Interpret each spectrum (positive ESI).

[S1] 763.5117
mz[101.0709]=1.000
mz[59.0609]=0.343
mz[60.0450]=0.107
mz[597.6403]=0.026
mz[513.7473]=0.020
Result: Fragments with one fitting formula: 101.0709 C4H9N2O+, 60.0450 C2H6NO+, 59.0609 C2H7N2+. Formula: undetermined. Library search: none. Observed at 1146 s.

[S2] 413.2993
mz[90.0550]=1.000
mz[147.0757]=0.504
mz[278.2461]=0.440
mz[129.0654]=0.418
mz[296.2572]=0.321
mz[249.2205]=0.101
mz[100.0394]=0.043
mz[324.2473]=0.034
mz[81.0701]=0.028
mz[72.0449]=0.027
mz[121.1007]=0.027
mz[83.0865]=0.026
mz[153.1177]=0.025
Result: Fragments with one fitting formula: 147.0757 C5H11N2O3+, 129.0654 C5H9N2O2+, 90.0550 C3H8NO2+. Formula: undetermined. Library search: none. Observed at 1155 s.

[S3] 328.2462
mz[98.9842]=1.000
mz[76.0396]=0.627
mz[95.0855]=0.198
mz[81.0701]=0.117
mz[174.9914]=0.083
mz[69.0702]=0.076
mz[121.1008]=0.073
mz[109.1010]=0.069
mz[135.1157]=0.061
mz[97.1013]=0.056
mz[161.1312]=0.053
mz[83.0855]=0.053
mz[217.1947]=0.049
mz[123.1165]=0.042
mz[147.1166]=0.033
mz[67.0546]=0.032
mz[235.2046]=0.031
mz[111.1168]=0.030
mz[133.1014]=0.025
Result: Tentative composition C18H34NO4+. Some main peaks are unassigned, so the spectrum may be mixed. Observed at 1140 s.

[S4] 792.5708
mz[104.0706]=1.000 [C4H10NO2+]
mz[591.5322]=0.687 [C38H71O4+]
mz[81.0701]=0.153 [C6H9+]
mz[95.0857]=0.144 [C7H11+]
mz[83.0858]=0.139 [C6H11+]
mz[109.1013]=0.132 [C8H13+]
mz[57.0703]=0.109 [C4H9+]
mz[69.0702]=0.058 [C5H9+]
mz[97.1011]=0.048 [C7H13+]
mz[56.0500]=0.047 [C3H6N+]
mz[123.1167]=0.045 [C9H15+]
mz[71.0860]=0.042 [C5H11+]
mz[135.1161]=0.034
mz[121.1008]=0.031
mz[543.5442]=0.031
mz[130.1581]=0.030
mz[239.2361]=0.029
mz[67.0546]=0.028
mz[76.1002]=0.027
mz[763.3164]=0.027
mz[546.0774]=0.025
mz[85.1013]=0.024
Result: Tentative composition C42H83NO10P+. Observed at 1144 s.

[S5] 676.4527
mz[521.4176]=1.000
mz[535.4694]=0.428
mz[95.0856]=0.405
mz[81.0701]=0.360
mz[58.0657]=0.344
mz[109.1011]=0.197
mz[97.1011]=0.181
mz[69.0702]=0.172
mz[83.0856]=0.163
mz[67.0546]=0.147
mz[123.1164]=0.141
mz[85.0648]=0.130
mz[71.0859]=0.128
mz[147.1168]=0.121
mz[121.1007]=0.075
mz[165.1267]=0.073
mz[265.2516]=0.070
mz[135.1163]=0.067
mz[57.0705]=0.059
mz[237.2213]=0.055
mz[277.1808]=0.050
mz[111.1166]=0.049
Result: Fragments with one fitting formula: 147.1168 C11H15+, 135.1163 C10H15+, 123.1164 C9H15+, 121.1007 C9H13+, 109.1011 C8H13+, 97.1011 C7H13+, 95.0856 C7H11+, 85.0648 C5H9O+, 83.0856 C6H11+, 81.0701 C6H9+, 71.0859 C5H11+, 69.0702 C5H9+, 67.0546 C5H7+, 58.0657 C3H8N+, 57.0705 C4H9+. Ranked ion formulas (unconfirmed): C35H67NO9P+ (100% of fragment height). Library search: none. Observed at 1155 s.

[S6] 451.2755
mz[451.2760]=1.000 [C22H40N2NaO6+ precursor]
mz[364.2441]=0.262 [C19H35NNaO4+ (C3H5NO2 lost)]
mz[128.0313]=0.172 [C3H7NNaO3+]
mz[433.2658]=0.104 [C22H38N2NaO5+ (H2O lost)]
mz[95.0855]=0.068 [C7H11+]
mz[183.0428]=0.026 [C12H7O2+]
mz[346.2332]=0.016 [C19H33NNaO3+ (C3H7NO3 lost)]
mz[389.2757]=0.011 [C21H38N2NaO3+ (CH2O3 lost)]
mz[227.0635]=0.009
mz[245.1326]=0.008
mz[126.0099]=0.007
mz[397.7069]=0.006
mz[395.1452]=0.006
Result: Ion C22H40N2NaO6+, likely [M+Na]+ of C22H40N2O6; structure open. Observed at 1143 s.

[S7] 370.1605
mz[88.0394]=1.000 [C3H6NO2+]
mz[229.1424]=0.615 [C12H21O4+ (C2H8NO4P lost)]
mz[109.1009]=0.136 [C8H13+]
mz[173.1169]=0.106 [C9H17O3+ (C5H12NO5P lost)]
mz[83.0857]=0.094 [C6H11+]
mz[81.0704]=0.093 [C6H9+]
mz[97.1012]=0.087 [C7H13+]
mz[352.1507]=0.057 [C14H27NO7P+ (H2O lost)]
mz[62.0605]=0.056 [C2H8NO+]
mz[133.0602]=0.055
mz[309.1076]=0.055
mz[95.0858]=0.051 [C7H11+]
mz[334.1409]=0.049 [C14H25NO6P+ (2 H2O lost)]
mz[70.0292]=0.047 [C3H4NO+]
mz[155.0095]=0.047 [C3H8O5P+]
mz[67.0548]=0.045 [C5H7+]
mz[71.0860]=0.042 [C5H11+]
mz[74.0240]=0.042 [C2H4NO2+]
mz[69.0703]=0.042 [C5H9+]
mz[85.1011]=0.041 [C6H13+]
mz[121.1010]=0.041 [C9H13+]
mz[123.1164]=0.040 [C9H15+]
Result: Tentative composition C14H29NO8P+. Observed at 1143 s.

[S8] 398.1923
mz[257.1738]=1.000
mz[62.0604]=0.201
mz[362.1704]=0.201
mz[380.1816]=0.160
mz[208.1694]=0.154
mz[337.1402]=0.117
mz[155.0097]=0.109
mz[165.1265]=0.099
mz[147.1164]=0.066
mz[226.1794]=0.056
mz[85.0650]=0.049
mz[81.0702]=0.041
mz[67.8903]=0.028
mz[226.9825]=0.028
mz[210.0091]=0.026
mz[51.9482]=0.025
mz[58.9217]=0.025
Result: Precursor loses C2H8NO4P to 257.1738. Ranked ion formulas (unconfirmed): C16H33NO8P+ (83% of fragment height); C21H29NNaO5+ (80% of fragment height). If right, neutral C16H32NO8P, [M+H]+. Assuming C16H33NO8P+: main product ions: 380.1816 C16H31NO7P+, 337.1402 C14H26O7P+, 257.1738 C14H25O4+, 226.1794 C13H24NO2+, 208.1694 C13H22NO+, 165.1265 C11H17O+, 155.0097 C3H8O5P+, 147.1164 C11H15+, 85.0650 C5H9O+, 81.0702 C6H9+, 62.0604 C2H8NO+. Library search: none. Observed at 1141 s.

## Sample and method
Species: Lutibacter oceani
Instrument: Q Exactive Plus
Preparation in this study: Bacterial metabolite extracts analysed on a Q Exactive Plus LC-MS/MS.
Material: bacterial metabolite extract
Setting: Wadden Sea isolate
Dataset: microbeMASST submission MPI Bremen
Tags: Bacteria, Metabolite extract
